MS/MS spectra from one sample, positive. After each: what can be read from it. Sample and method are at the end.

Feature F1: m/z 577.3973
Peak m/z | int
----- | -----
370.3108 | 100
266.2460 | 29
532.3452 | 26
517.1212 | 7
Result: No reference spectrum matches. Tentative formulas, best first: C36H53N2O4+ (score 0.17, explains 74%). Eluted at 256 s.

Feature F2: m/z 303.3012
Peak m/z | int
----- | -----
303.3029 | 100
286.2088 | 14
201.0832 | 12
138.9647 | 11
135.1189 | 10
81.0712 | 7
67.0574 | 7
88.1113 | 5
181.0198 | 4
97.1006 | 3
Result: Tentative composition C22H39+. This ion alone may not settle the call. Eluted at 266 s.

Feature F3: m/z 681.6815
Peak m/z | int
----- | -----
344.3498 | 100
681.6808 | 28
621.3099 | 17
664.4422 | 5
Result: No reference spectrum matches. Tentative formulas, best first: C43H89N2O3+ (score 0.38, explains 59%). Eluted at 267 s.

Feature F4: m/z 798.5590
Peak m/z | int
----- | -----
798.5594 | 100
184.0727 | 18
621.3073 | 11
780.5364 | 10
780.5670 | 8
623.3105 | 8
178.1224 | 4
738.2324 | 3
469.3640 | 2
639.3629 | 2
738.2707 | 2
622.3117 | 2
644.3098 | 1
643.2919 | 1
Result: C44H81NO9P+; most likely C44H80NO9P as [M+H]+. No structure assigned. Eluted at 277 s.

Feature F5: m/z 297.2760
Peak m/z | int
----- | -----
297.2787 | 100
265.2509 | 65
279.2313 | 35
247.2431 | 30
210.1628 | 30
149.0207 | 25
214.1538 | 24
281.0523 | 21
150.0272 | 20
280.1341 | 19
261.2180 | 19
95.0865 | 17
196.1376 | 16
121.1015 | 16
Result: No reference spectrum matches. No confident formula. Losses from the precursor: CH4O to 265.2509. By mass alone: 95.0865 C7H11+. Eluted at 287 s.

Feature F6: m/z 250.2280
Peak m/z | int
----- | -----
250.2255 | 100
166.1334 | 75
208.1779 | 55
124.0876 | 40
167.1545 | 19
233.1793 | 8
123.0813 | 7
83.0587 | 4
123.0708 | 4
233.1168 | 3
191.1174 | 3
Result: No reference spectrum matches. No confident formula. By mass alone: 167.1545 C10H19N2+. Eluted at 299 s.

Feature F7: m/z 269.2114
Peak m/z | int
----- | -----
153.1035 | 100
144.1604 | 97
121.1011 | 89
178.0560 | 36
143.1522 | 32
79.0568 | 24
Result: Tentative composition C16H29O3+. This ion alone may not settle the call. Eluted at 307 s.

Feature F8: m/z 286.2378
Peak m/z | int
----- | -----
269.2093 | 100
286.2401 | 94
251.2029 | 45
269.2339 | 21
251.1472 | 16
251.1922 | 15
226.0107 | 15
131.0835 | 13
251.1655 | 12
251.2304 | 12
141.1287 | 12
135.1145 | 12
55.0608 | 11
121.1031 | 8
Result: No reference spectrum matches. No confident formula. Losses from the precursor: H2O + NH3 to 251.2029. Eluted at 307 s.

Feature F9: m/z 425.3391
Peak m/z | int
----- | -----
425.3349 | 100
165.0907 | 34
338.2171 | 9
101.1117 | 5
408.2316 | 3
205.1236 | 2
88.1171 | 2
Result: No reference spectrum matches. Tentative formulas, best first: C29H45O2+ (score 0.39, explains 47%). Eluted at 307 s.

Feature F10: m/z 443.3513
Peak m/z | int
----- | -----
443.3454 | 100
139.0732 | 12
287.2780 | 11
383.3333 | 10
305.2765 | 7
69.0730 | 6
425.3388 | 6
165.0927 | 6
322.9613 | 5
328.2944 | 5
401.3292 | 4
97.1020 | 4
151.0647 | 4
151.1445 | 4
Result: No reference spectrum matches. No confident formula. Losses from the precursor: C2H4O2 to 383.3333. By mass alone: 97.1020 C7H13+. Eluted at 315 s.

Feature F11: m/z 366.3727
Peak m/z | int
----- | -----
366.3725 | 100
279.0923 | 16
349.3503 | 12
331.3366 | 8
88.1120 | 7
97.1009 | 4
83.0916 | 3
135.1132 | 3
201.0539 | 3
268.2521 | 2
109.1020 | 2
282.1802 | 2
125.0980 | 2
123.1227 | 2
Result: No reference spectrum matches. No confident formula. Losses from the precursor: H2O + NH3 to 331.3366. By mass alone: 109.1020 C8H13+, 97.1009 C7H13+, 88.1120 C5H14N+. Eluted at 317 s.

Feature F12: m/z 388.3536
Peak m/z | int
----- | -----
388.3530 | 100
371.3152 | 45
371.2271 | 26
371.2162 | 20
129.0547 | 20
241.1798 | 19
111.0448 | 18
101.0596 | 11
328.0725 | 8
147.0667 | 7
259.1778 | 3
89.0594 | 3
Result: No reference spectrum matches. No confident formula. By mass alone: 111.0448 C6H7O2+, 89.0594 C4H9O2+. Eluted at 320 s.

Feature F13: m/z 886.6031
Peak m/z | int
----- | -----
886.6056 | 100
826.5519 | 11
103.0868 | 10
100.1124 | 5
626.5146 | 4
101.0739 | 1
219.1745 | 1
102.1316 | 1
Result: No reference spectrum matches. No confident formula. By mass alone: 103.0868 C4H11N2O+, 100.1124 C6H14N+. Eluted at 336 s.

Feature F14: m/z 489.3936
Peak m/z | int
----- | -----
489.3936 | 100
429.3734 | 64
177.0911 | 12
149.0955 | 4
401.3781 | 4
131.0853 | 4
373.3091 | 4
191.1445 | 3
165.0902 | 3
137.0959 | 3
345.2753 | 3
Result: Tentative composition C31H53O4+. This scan alone may not settle the call. Eluted at 338 s.
Peaks: 131.0853 C10H11+ | 137.0959 C9H13O+ | 149.0955 C10H13O+ | 165.0902 C10H13O2+ | 177.0911 C11H13O2+ | 373.3091 C25H41O2+ (loss of C6H12O2) | 401.3781 C28H49O+ (loss of C3H4O3) | 429.3734 C29H49O2+ (loss of C2H4O2) | 489.3936 precursor

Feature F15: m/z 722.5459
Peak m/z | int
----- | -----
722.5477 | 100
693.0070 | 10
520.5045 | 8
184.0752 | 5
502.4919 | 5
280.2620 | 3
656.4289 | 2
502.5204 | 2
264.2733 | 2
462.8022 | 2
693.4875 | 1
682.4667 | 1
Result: Tentative composition C40H78NNaO6P+. This ion alone may not settle the call. Eluted at 343 s.
Peaks: 184.0752 C12H10NO+ | 502.4919 C32H65NNaO+ | 722.5477 precursor

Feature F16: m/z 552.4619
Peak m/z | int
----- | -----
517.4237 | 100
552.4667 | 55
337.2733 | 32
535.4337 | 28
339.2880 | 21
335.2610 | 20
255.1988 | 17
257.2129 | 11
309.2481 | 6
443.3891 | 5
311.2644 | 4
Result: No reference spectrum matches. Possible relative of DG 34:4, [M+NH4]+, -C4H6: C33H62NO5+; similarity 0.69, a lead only. No confident formula. Losses from the precursor: NH3 to 535.4337, H2O + NH3 to 517.4237. Eluted at 355 s.

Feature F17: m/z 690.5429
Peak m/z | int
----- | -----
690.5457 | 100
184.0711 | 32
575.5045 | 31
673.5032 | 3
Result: Tentative composition C38H77NO7P+. Eluted at 356 s.

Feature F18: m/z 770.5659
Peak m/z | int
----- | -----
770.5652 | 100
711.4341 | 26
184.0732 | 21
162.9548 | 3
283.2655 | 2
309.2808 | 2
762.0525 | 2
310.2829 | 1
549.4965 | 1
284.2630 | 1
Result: Tentative composition C43H81NO8P+. This scan alone may not settle the call. Eluted at 359 s.

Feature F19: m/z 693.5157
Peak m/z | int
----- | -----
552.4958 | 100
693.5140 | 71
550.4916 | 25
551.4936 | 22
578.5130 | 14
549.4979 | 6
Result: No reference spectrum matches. Tentative formulas, best first: C36H74N2O8P+ (score 0.22, explains 100%). Losses from the precursor: C2H8NO4P to 552.4958. Eluted at 368 s.

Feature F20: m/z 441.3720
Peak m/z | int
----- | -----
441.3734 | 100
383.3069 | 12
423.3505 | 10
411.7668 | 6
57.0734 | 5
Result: Tentative composition C30H49O2+. This scan alone may not settle the call. Eluted at 381 s.

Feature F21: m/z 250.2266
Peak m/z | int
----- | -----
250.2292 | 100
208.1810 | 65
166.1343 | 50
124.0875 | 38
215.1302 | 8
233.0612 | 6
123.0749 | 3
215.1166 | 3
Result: C15H28N3+; most likely C15H27N3 as [M+H]+. No structure assigned. Eluted at 383 s.
Peaks: 124.0875 C6H10N3+ (loss of C9H18) | 166.1343 C9H16N3+ (loss of C6H12) | 208.1810 C12H22N3+ (loss of C3H6) | 250.2292 precursor

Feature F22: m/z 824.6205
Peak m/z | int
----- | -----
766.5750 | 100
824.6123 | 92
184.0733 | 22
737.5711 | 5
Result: Tentative composition C47H87NO8P+. Eluted at 387 s.
Peaks: 184.0733 C5H15NO4P+ | 766.5750 C44H81NO7P+ (loss of C3H6O) | 824.6123 precursor

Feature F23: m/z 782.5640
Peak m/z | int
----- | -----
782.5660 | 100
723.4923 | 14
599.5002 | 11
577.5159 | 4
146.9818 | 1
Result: Likely the lipid PC 34:1 (C42H82NO8P, [M+Na]+). Eluted at 395 s.
Peaks: 146.9818 C2H5NaO4P+ | 723.4923 C39H73NaO8P+ (loss of C3H9N) | 782.5660 precursor

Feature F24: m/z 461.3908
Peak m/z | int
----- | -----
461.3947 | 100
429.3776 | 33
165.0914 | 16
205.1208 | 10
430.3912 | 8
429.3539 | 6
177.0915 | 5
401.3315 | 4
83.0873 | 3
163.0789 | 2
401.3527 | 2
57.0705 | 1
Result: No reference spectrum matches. Tentative formulas, best first: C25H53N2O5+ (score 0.08, explains 75%). Eluted at 412 s.

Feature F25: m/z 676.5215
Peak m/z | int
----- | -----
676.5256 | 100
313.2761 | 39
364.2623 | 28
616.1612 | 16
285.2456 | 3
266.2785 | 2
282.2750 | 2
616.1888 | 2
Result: C37H75NO7P+; most likely C37H74NO7P as [M+H]+. No structure assigned. Likely class: Glycerophospholipids. Eluted at 419 s.
Peaks: 313.2761 C22H35N+• | 676.5256 precursor

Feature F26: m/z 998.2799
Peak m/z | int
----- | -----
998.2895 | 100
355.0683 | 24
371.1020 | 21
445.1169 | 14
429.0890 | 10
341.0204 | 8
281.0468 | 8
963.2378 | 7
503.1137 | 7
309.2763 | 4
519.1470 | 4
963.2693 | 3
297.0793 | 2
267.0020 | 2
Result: Reads as siloxane background ion. Eluted at 431 s.

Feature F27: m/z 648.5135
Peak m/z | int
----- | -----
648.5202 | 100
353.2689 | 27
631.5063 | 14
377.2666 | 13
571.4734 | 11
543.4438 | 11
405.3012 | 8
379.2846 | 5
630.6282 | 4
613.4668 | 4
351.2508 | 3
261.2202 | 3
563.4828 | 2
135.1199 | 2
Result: Tentative composition C39H70NO6+. This scan alone may not settle the call. Eluted at 432 s.
Peaks: 261.2202 C18H29O+ | 351.2508 C21H35O4+ | 353.2689 C21H37O4+ | 377.2666 C23H37O4+ | 379.2846 C23H39O4+ | 405.3012 C25H41O4+ | 571.4734 C37H63O4+ (loss of C2H7NO2) | 648.5202 precursor

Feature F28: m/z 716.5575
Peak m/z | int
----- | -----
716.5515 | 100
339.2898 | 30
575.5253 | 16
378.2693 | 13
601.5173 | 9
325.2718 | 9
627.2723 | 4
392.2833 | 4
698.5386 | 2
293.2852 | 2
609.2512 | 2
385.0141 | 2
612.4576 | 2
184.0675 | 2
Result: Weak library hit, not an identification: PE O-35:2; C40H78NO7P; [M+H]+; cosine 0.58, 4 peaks. No confident formula. Eluted at 443 s.

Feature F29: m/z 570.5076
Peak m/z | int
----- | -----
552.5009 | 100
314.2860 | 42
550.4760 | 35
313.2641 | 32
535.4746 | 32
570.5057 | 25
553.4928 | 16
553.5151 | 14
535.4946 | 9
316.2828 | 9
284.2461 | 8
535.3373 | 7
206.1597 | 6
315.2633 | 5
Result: A weak lead: Cer 34:1;O4, C34H67NO5, [M+H]+. Eluted at 445 s.

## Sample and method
Species: Homo sapiens
Sample metadata: method: positive ion mode; treatment: vehicle control (untreated); material: white adipose tissue
Data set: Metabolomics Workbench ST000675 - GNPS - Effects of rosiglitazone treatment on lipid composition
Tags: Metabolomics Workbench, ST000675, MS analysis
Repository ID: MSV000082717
